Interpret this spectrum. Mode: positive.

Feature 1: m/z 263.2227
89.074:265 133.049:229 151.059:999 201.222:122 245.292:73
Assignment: The ion is C14H31O4+. A better scan would help confirm this. Some main peaks are unassigned, so the spectrum may be mixed. Observed at 5.0 min.

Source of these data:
Organism: Homo sapiens
Acquired on: LTQ Orbitrap Velos
Treatment: viral protein NSP12 plasmid
Material: cells
Time: 48 h
Strain: HEK293T
Title: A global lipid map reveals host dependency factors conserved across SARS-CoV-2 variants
